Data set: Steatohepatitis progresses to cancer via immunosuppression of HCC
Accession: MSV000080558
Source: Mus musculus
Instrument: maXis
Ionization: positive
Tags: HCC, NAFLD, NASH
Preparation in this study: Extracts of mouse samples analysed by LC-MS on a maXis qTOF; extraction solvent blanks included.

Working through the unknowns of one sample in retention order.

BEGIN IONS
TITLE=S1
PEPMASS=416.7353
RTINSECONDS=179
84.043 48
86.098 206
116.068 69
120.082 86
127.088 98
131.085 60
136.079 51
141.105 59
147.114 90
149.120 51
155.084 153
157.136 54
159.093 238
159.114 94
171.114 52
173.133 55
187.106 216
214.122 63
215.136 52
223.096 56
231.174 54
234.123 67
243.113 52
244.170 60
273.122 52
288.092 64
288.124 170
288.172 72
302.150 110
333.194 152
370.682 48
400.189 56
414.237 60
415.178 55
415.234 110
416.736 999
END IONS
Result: Low-mass fragments fit 120.082 C8H10N+, 86.098 C5H12N+. Often a marker: 120.082 (phenylalanine immonium), 86.098 (leucine or isoleucine immonium); isomers are possible.

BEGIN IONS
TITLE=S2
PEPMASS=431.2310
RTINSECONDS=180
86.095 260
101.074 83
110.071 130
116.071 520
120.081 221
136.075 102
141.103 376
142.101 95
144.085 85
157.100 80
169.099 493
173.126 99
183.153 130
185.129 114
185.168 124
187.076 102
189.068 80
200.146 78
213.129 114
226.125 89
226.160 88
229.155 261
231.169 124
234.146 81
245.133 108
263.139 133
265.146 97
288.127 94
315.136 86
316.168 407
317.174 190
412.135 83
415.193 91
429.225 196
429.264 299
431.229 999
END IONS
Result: Tentative composition C22H31N4O5+. A better scan would help confirm this.
Annotated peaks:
- 110.071: C5H8N3+
- 116.071: C5H10NO2+
- 120.081: C8H10N+
- 141.103: C7H13N2O+
- 169.099: C8H13N2O2+
- 185.129: C9H17N2O2+
- 187.076: C12H11O2+
- 189.068: C10H9N2O2+
- 200.146: C14H18N+
- 213.129: C15H17O+
- 226.125: C15H16NO+
- 226.160: C16H20N+
- 229.155: C11H21N2O3+
- 231.169: C11H23N2O3+
- 234.146: C9H20N3O4+
- 245.133: C19H17+
- 263.139: C14H19N2O3+
- 315.136: C17H19N2O4+
- 316.168: C17H22N3O3+
- 317.174: C19H25O4+
- 431.229: C22H31N4O5+ precursor

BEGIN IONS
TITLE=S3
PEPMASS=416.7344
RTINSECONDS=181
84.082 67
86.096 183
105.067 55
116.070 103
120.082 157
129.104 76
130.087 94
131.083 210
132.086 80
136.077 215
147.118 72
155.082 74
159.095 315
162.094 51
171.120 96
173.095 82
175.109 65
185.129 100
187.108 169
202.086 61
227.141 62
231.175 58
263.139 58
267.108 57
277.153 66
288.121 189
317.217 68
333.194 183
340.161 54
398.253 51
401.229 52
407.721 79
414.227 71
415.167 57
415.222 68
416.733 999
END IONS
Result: Low-mass fragments fit 147.118 C11H15+, 129.104 C6H13N2O+, 120.082 C8H10N+, 116.070 C5H10NO2+, 86.096 C5H12N+, 84.082 C5H10N+. Often a marker: 120.082 (phenylalanine immonium), 86.096 (leucine or isoleucine immonium), 84.082 (lysine or pipecolate immonium); isomers are possible.

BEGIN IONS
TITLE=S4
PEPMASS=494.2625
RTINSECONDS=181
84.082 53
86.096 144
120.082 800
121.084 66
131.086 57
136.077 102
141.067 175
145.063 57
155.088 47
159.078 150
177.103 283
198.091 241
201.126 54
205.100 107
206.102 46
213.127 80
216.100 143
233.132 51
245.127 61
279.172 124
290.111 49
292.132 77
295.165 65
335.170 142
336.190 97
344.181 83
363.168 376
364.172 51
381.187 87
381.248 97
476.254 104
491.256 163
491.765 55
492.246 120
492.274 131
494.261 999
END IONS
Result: Likely formula C23H35N5O7 ([M+H]+, ion C23H36N5O7+).
Annotated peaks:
- 84.082: C5H10N+
- 86.096: C5H12N+
- 120.082: C8H10N+
- 131.086: C10H11+
- 136.077: C8H10NO+
- 141.067: C6H9N2O2+
- 145.063: C5H9N2O3+
- 159.078: C6H11N2O3+
- 177.103: C10H13N2O+
- 201.126: C9H17N2O3+
- 205.100: C11H13N2O2+
- 216.100: C8H14N3O4+
- 245.127: C9H17N4O4+
- 279.172: C15H23N2O3+
- 290.111: C9H16N5O6+
- 292.132: C14H18N3O4+
- 336.190: C12H26N5O6+
- 363.168: C17H23N4O5+
- 476.254: C23H34N5O6+
- 494.261: C23H36N5O7+ precursor

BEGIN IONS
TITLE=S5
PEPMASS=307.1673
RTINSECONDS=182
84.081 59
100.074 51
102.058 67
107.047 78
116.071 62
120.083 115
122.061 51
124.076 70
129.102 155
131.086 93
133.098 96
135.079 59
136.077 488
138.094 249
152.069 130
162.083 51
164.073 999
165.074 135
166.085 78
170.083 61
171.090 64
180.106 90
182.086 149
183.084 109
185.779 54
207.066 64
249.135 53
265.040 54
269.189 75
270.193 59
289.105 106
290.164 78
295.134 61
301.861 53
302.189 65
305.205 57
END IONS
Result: Tentative composition C16H23N2O4+. A better scan would help confirm this.
Annotated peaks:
- 84.081: C5H10N+
- 107.047: C2H7N2O3+
- 116.071: C5H10NO2+
- 122.061: C7H8NO+
- 124.076: C7H10NO+
- 129.102: C6H13N2O+
- 131.086: C10H11+
- 133.098: C5H13N2O2+
- 136.077: C8H10NO+
- 164.073: C9H10NO2+
- 170.083: C8H12NO3+
- 207.066: C11H11O4+

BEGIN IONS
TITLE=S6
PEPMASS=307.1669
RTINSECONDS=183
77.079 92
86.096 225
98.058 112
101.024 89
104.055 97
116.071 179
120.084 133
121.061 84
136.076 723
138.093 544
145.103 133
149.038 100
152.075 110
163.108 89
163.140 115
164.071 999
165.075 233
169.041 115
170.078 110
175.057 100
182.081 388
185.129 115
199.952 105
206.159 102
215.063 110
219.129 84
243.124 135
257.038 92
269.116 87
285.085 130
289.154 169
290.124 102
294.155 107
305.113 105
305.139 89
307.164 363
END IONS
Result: Tentative composition C16H23N2O4+.
Annotated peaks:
- 86.096: C5H12N+
- 101.024: C4H5O3+
- 116.071: C5H10NO2+
- 121.061: C3H9N2O3+
- 136.076: C8H10NO+
- 138.093: C8H12NO+
- 145.103: C11H13+
- 163.108: C6H15N2O3+
- 164.071: C9H10NO2+
- 182.081: C9H12NO3+
- 185.129: C9H17N2O2+
- 289.154: C16H21N2O3+
- 307.164: C16H23N2O4+ precursor

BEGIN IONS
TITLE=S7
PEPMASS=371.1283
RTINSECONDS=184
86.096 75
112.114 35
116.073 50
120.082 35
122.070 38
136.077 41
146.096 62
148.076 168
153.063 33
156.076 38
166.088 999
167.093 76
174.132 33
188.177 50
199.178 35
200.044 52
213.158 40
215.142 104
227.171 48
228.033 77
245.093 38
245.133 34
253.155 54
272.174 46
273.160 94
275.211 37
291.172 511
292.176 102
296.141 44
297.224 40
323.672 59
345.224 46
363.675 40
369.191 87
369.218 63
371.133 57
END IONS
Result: Mass differences fit SO3 to 291.172. Low-mass fragments fit 116.073 C5H10NO2+, 86.096 C5H12N+. Tentative formulas, best first: C16H23N2O6S+ (score 0.09, explains 70%).

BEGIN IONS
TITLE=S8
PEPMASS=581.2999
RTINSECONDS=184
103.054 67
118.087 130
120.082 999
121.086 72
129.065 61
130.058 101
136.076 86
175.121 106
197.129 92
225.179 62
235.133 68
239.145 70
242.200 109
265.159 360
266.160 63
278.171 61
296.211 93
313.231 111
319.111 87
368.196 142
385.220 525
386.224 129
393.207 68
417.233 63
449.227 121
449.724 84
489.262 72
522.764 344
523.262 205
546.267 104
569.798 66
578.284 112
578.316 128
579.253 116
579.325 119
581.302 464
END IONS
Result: Mass differences fit H2O + NH3 to 546.267. Low-mass fragments fit 120.082 C8H10N+, 118.087 C5H12NO2+. Often a marker: 120.082 (phenylalanine immonium); isomers are possible.

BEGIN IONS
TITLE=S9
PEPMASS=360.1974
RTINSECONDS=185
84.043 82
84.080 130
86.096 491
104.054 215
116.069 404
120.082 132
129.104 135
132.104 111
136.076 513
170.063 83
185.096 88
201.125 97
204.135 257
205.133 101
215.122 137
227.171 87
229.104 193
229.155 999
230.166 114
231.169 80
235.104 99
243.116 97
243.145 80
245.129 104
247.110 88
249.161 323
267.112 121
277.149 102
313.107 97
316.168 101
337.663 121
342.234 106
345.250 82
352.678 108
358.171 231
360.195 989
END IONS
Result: Tentative composition C16H30N3O4S+. A better scan would help confirm this.
Annotated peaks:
- 84.080: C5H10N+
- 86.096: C5H12N+
- 104.054: C4H10NS+
- 120.082: C8H10N+
- 129.104: C6H13N2O+
- 132.104: C6H14NO2+
- 136.076: C8H10NO+
- 170.063: C8H12NOS+
- 201.125: C9H17N2O3+
- 204.135: C8H18N3O3+
- 205.133: C12H17N2O+
- 215.122: C10H19N2OS+
- 229.104: C15H17S+
- 229.155: C11H21N2O3+
- 230.166: C14H20N3+
- 231.169: C11H23N2O3+
- 243.116: C11H19N2O2S+
- 243.145: C13H23O2S+
- 245.129: C14H17N2O2+
- 247.110: C10H19N2O3S+
- 249.161: C14H21N2O2+
- 277.149: C13H25O4S+
- 360.195: C16H30N3O4S+ precursor
Ranked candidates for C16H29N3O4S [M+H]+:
- Met-Pro-Ile, CCC(C)C(NC(=O)C1CCCN1C(=O)C(N)CCSC)C(=O)O 24%
- Met-Pro-Leu, CSCCC(N)C(=O)N1CCCC1C(=O)NC(CC(C)C)C(=O)O 5%
- not listed 71%

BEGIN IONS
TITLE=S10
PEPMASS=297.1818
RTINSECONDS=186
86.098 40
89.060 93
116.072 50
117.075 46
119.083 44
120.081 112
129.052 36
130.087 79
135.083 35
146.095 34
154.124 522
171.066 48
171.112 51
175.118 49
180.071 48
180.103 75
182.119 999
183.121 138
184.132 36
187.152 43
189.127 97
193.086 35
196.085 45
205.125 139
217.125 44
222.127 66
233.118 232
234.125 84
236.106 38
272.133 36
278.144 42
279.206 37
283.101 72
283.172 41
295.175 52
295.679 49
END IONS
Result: Likely formula C15H24N2O4 ([M+H]+, ion C15H25N2O4+). A better scan would help confirm this.
Annotated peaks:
- 86.098: C5H12N+
- 116.072: C5H10NO2+
- 119.083: C4H11N2O2+
- 120.081: C8H10N+
- 130.087: C6H12NO2+
- 154.124: C9H16NO+
- 171.066: C8H11O4+
- 180.103: C10H14NO2+
- 182.119: C10H16NO2+
- 189.127: C13H17O+
- 205.125: C13H17O2+
- 217.125: C14H17O2+
- 233.118: C14H17O3+

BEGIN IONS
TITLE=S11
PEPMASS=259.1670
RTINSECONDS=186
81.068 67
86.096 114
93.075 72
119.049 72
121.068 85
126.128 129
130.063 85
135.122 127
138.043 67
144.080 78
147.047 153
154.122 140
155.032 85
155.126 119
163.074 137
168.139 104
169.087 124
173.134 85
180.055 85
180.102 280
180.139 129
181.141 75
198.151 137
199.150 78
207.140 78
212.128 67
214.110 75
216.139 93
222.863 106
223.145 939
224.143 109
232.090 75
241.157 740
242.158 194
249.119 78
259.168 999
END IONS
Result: Tentative composition C12H23N2O4+.
Annotated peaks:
- 86.096: C5H12N+
- 119.049: C8H7O+
- 126.128: C8H16N+
- 168.139: C10H18NO+
- 169.087: C9H13O3+
- 180.102: C10H14NO2+
- 180.139: C11H18NO+
- 198.151: C11H20NO2+
- 212.128: C11H18NO3+
- 214.110: C10H16NO4+
- 223.145: C12H19N2O2+
- 241.157: C12H21N2O3+
- 259.168: C12H23N2O4+ precursor

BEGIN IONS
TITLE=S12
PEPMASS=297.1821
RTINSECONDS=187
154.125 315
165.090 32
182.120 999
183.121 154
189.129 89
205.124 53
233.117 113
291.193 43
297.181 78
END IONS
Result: Likely formula C15H24N2O4 ([M+H]+, ion C15H25N2O4+).
Annotated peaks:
- 154.125: C9H16NO+
- 182.120: C10H16NO2+
- 189.129: C13H17O+
- 205.124: C13H17O2+
- 233.117: C14H17O3+
- 297.181: C15H25N2O4+ precursor

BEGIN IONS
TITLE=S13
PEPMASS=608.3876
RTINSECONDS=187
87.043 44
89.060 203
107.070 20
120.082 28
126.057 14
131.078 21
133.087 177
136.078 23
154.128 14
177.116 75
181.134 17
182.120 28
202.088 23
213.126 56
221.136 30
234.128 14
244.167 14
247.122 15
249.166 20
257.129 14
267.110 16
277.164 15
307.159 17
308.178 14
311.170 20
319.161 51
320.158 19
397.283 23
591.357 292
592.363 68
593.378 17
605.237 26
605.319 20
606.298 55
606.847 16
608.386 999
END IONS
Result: Tentative composition C26H58NO14+.
Annotated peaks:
- 89.060: C4H9O2+
- 107.070: C4H11O3+
- 133.087: C6H13O3+
- 202.088: C12H12NO2+
- 221.136: C17H17+
- 234.128: C17H16N+
- 249.166: C19H21+
- 267.110: C10H19O8+
- 277.164: C13H25O6+
- 311.170: C13H27O8+
- 397.283: C19H41O8+
- 591.357: C26H55O14+
- 608.386: C26H58NO14+ precursor

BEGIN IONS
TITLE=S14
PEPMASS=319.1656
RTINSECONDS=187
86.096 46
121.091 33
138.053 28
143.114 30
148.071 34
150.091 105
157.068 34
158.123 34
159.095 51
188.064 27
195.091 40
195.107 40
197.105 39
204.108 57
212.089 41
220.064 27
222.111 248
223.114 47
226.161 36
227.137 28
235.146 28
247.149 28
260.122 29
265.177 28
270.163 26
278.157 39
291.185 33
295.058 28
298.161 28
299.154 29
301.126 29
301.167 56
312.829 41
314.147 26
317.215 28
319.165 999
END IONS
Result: Tentative composition C17H23N2O4+. A better scan would help confirm this.

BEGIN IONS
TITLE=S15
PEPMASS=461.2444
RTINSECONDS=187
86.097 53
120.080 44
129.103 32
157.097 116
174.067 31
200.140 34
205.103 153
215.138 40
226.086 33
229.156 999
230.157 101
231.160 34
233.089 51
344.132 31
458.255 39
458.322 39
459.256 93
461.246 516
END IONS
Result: Likely formula C20H36N4O6S ([M+H]+, ion C20H37N4O6S+). Likely class: Carboxylic acids and derivatives.
Annotated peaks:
- 86.097: C5H12N+
- 120.080: C8H10N+
- 157.097: C7H13N2O2+
- 215.138: C10H19N2O3+
- 229.156: C11H21N2O3+
- 461.246: C20H37N4O6S+ precursor
Ranked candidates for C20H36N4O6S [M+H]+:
- CCC(C)C(NC(=O)C1CCCN1C(=O)C(CCSC)NC(=O)C(N)C(C)O)C(=O)O (in silico) 8%
- CSCCC(NC(=O)C(N)C(C)O)C(=O)N1CCCC1C(=O)NC(CC(C)C)C(=O)O (in silico) 3%
- not listed 89%

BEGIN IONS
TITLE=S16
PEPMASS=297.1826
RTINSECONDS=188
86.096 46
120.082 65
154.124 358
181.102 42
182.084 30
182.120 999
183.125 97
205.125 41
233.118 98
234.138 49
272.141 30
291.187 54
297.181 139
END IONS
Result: Likely formula C15H24N2O4 ([M+H]+, ion C15H25N2O4+).
Annotated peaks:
- 86.096: C5H12N+
- 120.082: C8H10N+
- 154.124: C9H16NO+
- 181.102: C14H13+
- 182.120: C10H16NO2+
- 205.125: C13H17O2+
- 233.118: C14H17O3+
- 297.181: C15H25N2O4+ precursor
